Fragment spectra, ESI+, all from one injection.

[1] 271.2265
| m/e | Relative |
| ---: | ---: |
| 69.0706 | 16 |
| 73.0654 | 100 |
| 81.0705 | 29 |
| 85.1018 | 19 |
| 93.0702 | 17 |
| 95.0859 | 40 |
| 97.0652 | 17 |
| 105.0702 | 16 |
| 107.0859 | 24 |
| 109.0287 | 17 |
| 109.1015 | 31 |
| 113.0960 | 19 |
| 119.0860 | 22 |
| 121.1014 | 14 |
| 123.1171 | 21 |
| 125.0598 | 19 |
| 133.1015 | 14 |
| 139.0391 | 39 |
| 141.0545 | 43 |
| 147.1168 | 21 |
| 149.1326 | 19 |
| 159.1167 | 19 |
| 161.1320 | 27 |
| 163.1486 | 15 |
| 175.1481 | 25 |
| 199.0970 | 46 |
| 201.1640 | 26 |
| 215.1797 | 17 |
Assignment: Ion formula C16H31O3+; adduct and structure open. A better scan would help confirm this. Retention time: 323 s.

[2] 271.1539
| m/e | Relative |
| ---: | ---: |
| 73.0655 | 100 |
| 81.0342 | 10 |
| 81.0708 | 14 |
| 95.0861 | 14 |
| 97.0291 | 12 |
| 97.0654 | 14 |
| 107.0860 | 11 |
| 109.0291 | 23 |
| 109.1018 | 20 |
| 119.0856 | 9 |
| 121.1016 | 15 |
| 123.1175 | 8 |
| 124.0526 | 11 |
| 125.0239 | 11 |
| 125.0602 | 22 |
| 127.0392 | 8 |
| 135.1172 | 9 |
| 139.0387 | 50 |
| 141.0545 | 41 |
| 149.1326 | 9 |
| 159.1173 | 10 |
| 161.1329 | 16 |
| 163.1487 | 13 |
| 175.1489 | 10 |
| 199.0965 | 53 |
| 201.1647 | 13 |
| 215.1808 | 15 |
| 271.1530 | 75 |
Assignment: Peaks explained: 199.0965 C10H15O4+, 73.0655 C4H9O+. Ion formula probably C14H23O5+. Retention time: 327 s.

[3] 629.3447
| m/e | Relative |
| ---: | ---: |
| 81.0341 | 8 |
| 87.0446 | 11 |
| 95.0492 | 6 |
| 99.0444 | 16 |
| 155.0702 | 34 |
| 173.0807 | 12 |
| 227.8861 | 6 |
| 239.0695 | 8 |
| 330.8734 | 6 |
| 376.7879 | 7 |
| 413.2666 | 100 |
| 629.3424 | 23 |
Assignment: Ranked ion formulas (unconfirmed): C32H54O10P+ (score 0.28, explains 82%). Fragments with one fitting formula: 99.0444 C5H7O2+, 95.0492 C6H7O+, 87.0446 C4H7O2+, 81.0341 C5H5O+. Retention time: 329 s.

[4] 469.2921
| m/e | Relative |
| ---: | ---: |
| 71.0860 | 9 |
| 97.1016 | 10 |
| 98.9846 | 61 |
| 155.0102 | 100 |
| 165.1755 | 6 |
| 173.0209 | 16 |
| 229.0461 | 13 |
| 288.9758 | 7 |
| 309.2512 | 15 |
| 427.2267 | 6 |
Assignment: Fragments: 173.0209 C3H10O6P+, 155.0102 C3H8O5P+, 98.9846 H4O4P+. A weak lead: LPG O-16:1, C22H45O8P, [M+H]+. Retention time: 331 s.

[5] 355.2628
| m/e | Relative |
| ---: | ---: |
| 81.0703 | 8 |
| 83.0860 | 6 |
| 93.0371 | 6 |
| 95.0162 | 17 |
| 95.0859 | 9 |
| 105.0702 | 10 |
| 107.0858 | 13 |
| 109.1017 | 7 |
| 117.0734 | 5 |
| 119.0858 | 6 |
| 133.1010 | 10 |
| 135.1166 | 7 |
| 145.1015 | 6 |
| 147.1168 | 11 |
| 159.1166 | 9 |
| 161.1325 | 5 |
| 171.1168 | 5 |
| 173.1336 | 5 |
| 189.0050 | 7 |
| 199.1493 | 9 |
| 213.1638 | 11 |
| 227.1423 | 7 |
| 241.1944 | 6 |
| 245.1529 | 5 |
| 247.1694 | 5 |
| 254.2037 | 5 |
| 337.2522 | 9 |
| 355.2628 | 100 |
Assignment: Fragments: 213.1638 C16H21+, 107.0858 C8H11+. C24H35O2+; most likely C24H38O4 as [M+H-2H2O]+. No structure assigned. Class: Steroids and steroid derivatives. Retention time: 331 s.

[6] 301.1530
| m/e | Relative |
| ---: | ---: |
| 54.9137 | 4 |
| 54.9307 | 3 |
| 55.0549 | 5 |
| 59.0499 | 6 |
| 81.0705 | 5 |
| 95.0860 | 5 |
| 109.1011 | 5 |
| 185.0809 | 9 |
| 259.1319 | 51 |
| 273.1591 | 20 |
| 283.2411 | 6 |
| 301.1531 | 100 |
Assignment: Losses from the precursor: CO to 273.1591. Fragments with one fitting formula: 109.1011 C8H13+, 95.0860 C7H11+, 81.0705 C6H9+, 59.0499 C3H7O+, 55.0549 C4H7+. Retention time: 332 s.

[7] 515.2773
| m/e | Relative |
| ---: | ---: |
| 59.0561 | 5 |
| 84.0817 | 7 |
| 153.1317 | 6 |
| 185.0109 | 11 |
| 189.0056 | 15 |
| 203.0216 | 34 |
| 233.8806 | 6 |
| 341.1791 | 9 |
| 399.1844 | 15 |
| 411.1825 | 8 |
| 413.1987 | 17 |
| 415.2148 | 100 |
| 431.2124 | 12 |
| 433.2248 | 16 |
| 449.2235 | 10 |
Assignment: Ion formula probably C31H40NaO5+. This ion alone may not settle the call. Some main peaks are unassigned, so the spectrum may be mixed. Retention time: 334 s.

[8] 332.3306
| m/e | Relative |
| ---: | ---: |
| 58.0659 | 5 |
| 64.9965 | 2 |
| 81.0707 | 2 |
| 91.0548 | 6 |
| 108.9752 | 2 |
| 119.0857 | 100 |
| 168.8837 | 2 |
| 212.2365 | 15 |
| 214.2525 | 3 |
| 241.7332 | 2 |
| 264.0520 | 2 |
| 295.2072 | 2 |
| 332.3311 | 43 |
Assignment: Main product ions: 119.0857 C9H11+, 91.0548 C7H7+, 58.0659 C3H8N+. Likely dodecyl-[(4-ethylphenyl)methyl]-dimethylazanium, CCCCCCCCCCCC[N+](C)(C)Cc1ccc(CC)cc1 or a close isomer (C23H42N, [M]+). Class: Benzene and substituted derivatives. Retention time: 335 s.
Possible structures for C23H42N [M]+ (probability): dodecyl-[(4-ethylphenyl)methyl]-dimethylazanium, CCCCCCCCCCCC[N+](C)(C)Cc1ccc(CC)cc1: 72% | something else: 28%

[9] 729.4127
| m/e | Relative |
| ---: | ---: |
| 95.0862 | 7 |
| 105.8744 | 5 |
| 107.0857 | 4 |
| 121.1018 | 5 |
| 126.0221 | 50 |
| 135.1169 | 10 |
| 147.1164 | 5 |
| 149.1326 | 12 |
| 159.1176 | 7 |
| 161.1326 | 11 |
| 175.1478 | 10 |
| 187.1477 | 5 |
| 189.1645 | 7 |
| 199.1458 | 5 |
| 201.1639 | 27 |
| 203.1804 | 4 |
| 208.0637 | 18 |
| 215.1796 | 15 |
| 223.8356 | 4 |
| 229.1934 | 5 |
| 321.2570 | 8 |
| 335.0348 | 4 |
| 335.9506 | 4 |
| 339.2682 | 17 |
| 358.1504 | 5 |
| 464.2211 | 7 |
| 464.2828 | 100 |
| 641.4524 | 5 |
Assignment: Fragments with one fitting formula: 161.1326 C12H17+, 159.1176 C12H15+, 149.1326 C11H17+, 135.1169 C10H15+, 95.0862 C7H11+. Retention time: 337 s.

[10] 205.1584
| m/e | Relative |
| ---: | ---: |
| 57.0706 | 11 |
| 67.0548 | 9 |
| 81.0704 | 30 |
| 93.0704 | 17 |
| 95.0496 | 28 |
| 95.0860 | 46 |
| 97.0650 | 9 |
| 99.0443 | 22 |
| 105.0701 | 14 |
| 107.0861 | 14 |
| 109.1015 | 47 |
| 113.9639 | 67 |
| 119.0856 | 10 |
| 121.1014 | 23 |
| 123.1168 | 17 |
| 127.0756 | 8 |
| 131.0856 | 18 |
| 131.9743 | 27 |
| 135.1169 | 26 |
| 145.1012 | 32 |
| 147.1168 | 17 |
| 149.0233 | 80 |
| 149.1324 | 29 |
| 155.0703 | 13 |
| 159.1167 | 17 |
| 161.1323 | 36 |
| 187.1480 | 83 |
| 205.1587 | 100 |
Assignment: Ion formula C14H21O+; adduct and structure open. A better scan would help confirm this. Retention time: 339 s.

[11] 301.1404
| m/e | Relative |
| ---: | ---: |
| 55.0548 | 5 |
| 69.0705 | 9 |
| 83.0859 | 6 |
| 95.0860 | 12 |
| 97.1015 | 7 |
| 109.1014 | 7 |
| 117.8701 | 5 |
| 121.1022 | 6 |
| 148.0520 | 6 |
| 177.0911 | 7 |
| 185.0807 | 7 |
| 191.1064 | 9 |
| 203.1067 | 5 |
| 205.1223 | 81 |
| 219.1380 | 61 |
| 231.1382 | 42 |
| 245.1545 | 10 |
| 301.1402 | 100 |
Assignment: Ion formula probably C16H22NaO4+. A better scan would help confirm this. Retention time: 340 s.

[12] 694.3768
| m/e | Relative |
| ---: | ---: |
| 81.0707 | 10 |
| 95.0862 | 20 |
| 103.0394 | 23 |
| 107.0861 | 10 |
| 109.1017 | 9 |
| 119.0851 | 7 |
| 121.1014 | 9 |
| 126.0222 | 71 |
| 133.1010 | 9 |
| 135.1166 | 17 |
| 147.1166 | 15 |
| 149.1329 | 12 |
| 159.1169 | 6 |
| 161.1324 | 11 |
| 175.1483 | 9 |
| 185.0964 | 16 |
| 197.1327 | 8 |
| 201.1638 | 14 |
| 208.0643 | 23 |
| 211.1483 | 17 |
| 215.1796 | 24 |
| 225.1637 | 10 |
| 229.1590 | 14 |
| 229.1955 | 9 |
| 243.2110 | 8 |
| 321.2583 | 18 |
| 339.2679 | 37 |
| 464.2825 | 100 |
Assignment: Fragments with one fitting formula: 149.1329 C11H17+, 147.1166 C11H15+, 135.1166 C10H15+, 103.0394 C4H7O3+, 95.0862 C7H11+. Retention time: 341 s.

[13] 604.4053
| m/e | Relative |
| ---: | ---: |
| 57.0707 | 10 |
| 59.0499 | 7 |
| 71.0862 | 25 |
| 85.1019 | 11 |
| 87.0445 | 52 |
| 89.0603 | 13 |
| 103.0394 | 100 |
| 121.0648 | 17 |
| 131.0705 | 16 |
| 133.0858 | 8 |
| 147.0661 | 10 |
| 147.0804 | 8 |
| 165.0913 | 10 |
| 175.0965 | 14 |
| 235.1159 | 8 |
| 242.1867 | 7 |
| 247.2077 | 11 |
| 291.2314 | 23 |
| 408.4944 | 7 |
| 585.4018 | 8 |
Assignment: Main product ions: 291.2314 C19H31O2+, 131.0705 C6H11O3+, 121.0648 C8H9O+, 103.0394 C4H7O3+, 87.0445 C4H7O2+, 71.0862 C5H11+. Tentatively CCCCCCCCCc1ccc(OCCOCCOCCOCCOCCOCCOCCOCC(=O)O)cc1 or a related isomer (C31H54O10, [M+NH4]+). Class: Phenol ethers. Retention time: 342 s.
Possible structures for C31H54O10 [M+NH4]+ (probability): CCCCCCCCCc1ccc(OCCOCCOCCOCCOCCOCCOCCOCC(=O)O)cc1: 39% | CCC(C)CCC(CC)c1ccc(OCCOCCOCCOCCOCCOCCOCCOCC(=O)O)cc1: 5% | CCCCCCC(C)(C)c1ccc(OCCOCCOCCOCCOCCOCCOCCOCC(=O)O)cc1 (in silico): 3% | something else: 53%

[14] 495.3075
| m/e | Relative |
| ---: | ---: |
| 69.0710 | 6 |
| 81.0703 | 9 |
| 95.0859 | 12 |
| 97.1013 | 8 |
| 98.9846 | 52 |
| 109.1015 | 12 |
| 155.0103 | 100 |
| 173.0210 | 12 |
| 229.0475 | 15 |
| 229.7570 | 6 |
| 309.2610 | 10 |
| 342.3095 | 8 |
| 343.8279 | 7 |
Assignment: Assigned ions: 229.0475 C6H14O7P+, 173.0210 C3H10O6P+, 155.0103 C3H8O5P+, 98.9846 H4O4P+. C24H48O8P+; most likely C24H47O8P as [M+H]+. No structure assigned. Class: Glycerophospholipids. Retention time: 344 s.

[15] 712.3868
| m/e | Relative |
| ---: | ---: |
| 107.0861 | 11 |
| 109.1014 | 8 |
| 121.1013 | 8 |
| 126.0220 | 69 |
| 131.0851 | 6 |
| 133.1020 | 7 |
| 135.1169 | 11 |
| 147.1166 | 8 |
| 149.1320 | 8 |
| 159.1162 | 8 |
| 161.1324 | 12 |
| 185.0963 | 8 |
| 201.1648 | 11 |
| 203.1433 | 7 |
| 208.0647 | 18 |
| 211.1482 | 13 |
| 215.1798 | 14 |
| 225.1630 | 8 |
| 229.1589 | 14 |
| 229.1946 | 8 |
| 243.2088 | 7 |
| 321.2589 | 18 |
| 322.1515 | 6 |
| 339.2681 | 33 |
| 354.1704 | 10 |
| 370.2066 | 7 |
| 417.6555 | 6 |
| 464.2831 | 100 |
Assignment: Ranked ion formulas (unconfirmed): C40H58NO8S+ (score 0.11, explains 93%). Fragments with one fitting formula: 161.1324 C12H17+, 135.1169 C10H15+, 121.1013 C9H13+, 109.1014 C8H13+, 107.0861 C8H11+. Retention time: 344 s.

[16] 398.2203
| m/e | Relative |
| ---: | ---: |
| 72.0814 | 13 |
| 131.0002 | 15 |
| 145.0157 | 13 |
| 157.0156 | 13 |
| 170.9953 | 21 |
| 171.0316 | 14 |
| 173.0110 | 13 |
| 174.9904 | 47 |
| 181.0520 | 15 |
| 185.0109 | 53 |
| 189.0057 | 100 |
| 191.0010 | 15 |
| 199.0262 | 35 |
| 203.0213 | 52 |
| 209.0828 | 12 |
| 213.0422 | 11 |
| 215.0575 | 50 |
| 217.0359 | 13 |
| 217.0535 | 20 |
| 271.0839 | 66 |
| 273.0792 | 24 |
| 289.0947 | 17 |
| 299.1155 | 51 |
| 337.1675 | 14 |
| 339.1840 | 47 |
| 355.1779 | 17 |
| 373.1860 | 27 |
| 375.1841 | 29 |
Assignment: Ranked ion formulas (unconfirmed): C17H36NO7S+ (score 0.12, explains 80%). Fragments with one fitting formula: 72.0814 C4H10N+. Retention time: 348 s.

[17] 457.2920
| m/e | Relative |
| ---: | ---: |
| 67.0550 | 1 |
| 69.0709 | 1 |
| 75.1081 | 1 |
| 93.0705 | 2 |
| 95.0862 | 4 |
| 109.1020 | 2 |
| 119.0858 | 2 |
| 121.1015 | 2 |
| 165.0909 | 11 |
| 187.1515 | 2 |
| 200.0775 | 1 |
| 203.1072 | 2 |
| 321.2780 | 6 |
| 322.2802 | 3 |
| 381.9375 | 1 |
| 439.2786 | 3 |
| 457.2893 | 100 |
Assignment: Ranked ion formulas (unconfirmed): C23H41N2O7+ (score 0.20, explains 68%); C26H42NaO5+ (score 0.15, explains 63%). Fragments with one fitting formula: 121.1015 C9H13+, 119.0858 C9H11+, 109.1020 C8H13+, 95.0862 C7H11+, 93.0705 C7H9+. Retention time: 348 s.

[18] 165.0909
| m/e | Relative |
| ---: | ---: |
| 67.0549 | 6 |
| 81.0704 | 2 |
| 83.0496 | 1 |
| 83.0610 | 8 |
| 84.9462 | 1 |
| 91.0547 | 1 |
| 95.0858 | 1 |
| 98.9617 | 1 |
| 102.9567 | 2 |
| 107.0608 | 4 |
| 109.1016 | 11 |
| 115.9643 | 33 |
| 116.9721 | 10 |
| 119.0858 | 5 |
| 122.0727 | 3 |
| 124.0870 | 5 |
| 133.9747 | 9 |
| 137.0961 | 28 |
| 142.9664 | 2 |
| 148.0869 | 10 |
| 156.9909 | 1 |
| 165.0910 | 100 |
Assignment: Fragment formulas: 137.0961 C9H13O+, 109.1016 C8H13+. Ion formula probably C10H13O2+. May be an in-source fragment. Retention time: 353 s.

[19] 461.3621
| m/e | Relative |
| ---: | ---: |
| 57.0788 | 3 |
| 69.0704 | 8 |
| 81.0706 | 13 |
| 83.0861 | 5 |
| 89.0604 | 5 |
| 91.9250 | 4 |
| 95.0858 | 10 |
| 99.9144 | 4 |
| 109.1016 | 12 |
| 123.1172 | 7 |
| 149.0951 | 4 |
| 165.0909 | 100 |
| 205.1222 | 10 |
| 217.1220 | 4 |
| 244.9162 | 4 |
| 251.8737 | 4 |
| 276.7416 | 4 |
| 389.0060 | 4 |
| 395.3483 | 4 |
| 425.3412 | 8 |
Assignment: Assigned ions: 165.0909 C10H13O2+, 109.1016 C8H13+, 81.0706 C6H9+. Tentatively 13'-carboxy-alpha-tocopherol, Cc1c(C)c2c(c(C)c1O)CCC(C)(CCCC(C)CCCC(C)CCCC(C)C(=O)O)O2 or a related isomer (C29H48O4, [M+H]+). Class: Prenol lipids. Retention time: 354 s.
Possible structures for C29H48O4 [M+H]+ (probability): 13'-carboxy-alpha-tocopherol, Cc1c(C)c2c(c(C)c1O)CCC(C)(CCCC(C)CCCC(C)CCCC(C)C(=O)O)O2: 53% | something else: 47%

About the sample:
Species: Homo sapiens
Mass spectrometer: Q Exactive
Sample: method: C18 reverse phase, ESI positive, Q Exactive; time: visit T2; clinical group: rheumatoid arthritis; treatment: anti-inflammatory diet; extract: methanol-water (1:1); material: feces
Title: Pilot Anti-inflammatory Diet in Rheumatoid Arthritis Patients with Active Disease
Keywords: rheumatoid arthritis, diet
